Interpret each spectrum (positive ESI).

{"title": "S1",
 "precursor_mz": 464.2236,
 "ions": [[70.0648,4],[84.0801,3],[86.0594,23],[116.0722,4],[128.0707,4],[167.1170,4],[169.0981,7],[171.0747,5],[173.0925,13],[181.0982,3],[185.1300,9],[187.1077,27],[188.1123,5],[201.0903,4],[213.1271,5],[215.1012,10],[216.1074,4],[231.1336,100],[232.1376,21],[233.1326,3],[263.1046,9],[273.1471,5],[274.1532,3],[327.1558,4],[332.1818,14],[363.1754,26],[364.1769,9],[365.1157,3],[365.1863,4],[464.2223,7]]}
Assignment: Losses from the precursor: C5H8O4 to 332.1818. Fragments with one fitting formula: 86.0594 C4H8NO+. No formula scored well. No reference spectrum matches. RT 0.4 min.

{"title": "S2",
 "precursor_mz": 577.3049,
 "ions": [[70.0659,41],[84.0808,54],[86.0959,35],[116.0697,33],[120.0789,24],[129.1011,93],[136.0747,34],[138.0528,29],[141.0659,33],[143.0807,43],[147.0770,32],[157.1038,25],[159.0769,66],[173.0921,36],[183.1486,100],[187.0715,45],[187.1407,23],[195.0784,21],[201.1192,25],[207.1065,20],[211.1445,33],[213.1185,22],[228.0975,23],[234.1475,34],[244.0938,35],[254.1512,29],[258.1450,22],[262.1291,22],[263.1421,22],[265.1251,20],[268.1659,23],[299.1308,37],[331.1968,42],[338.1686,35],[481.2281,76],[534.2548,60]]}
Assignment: Fragments with one fitting formula: 173.0921 C7H13N2O3+, 159.0769 C6H11N2O3+, 141.0659 C6H9N2O2+, 86.0959 C5H12N+, 84.0808 C5H10N+. Often a marker: 86.0959 (leucine or isoleucine immonium), 84.0808 (lysine or pipecolate immonium); isomers are possible. No formula scored well. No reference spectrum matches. RT 2.9 min.

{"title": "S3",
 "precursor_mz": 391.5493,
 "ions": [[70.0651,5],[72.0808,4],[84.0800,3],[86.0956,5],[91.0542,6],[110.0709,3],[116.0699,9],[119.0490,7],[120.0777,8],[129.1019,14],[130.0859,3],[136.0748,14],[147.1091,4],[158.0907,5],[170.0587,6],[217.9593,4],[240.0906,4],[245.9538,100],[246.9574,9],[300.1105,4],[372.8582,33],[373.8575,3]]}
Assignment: Fragments with one fitting formula: 129.1019 C6H13N2O+, 116.0699 C5H10NO2+, 91.0542 C7H7+. No formula scored well. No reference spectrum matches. RT 3.0 min.

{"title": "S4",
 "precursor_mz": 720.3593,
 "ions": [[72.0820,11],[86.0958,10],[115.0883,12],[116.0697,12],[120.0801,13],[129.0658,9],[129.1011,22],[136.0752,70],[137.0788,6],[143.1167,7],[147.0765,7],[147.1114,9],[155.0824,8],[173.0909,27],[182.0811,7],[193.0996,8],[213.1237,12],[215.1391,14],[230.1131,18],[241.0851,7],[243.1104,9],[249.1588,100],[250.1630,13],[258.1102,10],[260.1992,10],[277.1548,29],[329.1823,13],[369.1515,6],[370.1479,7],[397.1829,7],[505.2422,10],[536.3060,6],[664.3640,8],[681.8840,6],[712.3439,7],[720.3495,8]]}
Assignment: Fragments with one fitting formula: 147.0765 C5H11N2O3+, 136.0752 C8H10NO+, 129.0658 C5H9N2O2+, 120.0801 C8H10N+, 86.0958 C5H12N+. Often a marker: 136.0752 (tyrosine immonium); isomers are possible. No formula scored well. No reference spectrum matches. RT 3.3 min.

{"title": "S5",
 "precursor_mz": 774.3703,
 "ions": [[70.0650,9,"C4H8N+"],[115.0855,5],[120.0801,7,"C8H10N+"],[128.0687,9],[129.1000,7],[136.0620,16,"C5H6N5+"],[147.0764,5,"C5H11N2O3+"],[155.0833,7],[157.0979,6,"C7H13N2O2+"],[164.0566,100,"C6H6N5O+"],[165.0587,14],[173.0929,23],[182.0828,5],[187.1055,11],[189.0861,11,"C7H13N2O4+"],[212.1022,11,"C9H14N3O3+"],[213.1225,5,"C10H17N2O3+"],[215.1392,7,"C10H19N2O3+"],[218.1167,6,"C13H16NO2+"],[229.0861,5,"C14H13O3+"],[230.1151,19,"C10H12N7+"],[235.1071,7,"C12H15N2O3+"],[251.1015,6],[263.1393,5,"C14H19N2O3+"],[295.1606,6,"C10H23N4O6+"],[311.1750,9,"C19H23N2O2+"],[317.1378,5,"C18H21O5+"],[320.1200,5,"C10H18N5O7+"],[389.1990,6,"C11H29N6O9+"],[456.7258,16],[457.2237,18],[485.7346,9],[486.2431,36],[486.7440,41],[487.2496,11],[611.7793,5]]}
Assignment: Likely formula C36H51N7O12 ([M+H]+, ion C36H52N7O12+). A better scan would help confirm this. (p = 0.73). RT 3.3 min.

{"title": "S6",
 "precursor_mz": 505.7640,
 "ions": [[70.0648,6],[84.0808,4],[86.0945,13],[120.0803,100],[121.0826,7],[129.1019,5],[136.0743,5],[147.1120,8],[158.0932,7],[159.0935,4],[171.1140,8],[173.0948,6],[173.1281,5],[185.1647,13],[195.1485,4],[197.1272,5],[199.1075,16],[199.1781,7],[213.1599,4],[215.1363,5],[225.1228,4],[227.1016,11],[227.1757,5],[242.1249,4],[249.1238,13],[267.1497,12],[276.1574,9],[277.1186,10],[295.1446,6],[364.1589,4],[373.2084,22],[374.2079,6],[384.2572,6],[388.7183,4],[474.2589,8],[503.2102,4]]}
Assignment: Fragments with one fitting formula: 129.1019 C6H13N2O+, 120.0803 C8H10N+, 70.0648 C4H8N+. Often a marker: 120.0803 (phenylalanine immonium); isomers are possible. No formula scored well. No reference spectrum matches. RT 3.5 min.

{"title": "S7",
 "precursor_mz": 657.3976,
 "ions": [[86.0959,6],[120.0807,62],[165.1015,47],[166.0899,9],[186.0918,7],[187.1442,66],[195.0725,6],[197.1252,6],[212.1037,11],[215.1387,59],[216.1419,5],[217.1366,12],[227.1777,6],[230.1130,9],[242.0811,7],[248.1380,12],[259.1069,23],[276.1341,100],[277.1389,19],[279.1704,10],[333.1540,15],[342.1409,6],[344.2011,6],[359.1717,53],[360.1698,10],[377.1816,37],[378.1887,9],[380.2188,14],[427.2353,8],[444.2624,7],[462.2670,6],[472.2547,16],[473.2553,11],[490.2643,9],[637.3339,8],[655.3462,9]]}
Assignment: Fragments with one fitting formula: 120.0807 C8H10N+, 86.0959 C5H12N+. Often a marker: 120.0807 (phenylalanine immonium); isomers are possible. No formula scored well. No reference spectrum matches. RT 3.9 min.

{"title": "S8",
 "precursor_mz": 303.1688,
 "ions": [[110.0964,3],[120.0811,15,"C8H10N+"],[121.0896,4],[124.0755,44,"C7H10NO+"],[134.0918,4],[136.1102,4],[137.0215,5],[138.0911,15,"C8H12NO+"],[162.0925,4],[180.1019,100,"C10H14NO2+"],[181.1040,12],[199.0737,5],[229.1294,3],[255.0641,53],[256.0677,5],[257.1276,4,"C15H17N2O2+"],[274.0409,9],[283.0389,4],[293.0082,10]]}
Assignment: Best ion formula, uncertain: C17H23N2O3+. (p = 0.50). RT 4.0 min.

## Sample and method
Species: Acinonyx jubatus
MS platform: maXis
Preparation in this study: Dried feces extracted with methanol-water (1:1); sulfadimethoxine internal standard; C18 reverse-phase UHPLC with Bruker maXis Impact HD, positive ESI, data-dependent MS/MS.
Sample: time: DAY 74; material: feces; method: C18 positive ESI maXis; health: healthy
Dataset: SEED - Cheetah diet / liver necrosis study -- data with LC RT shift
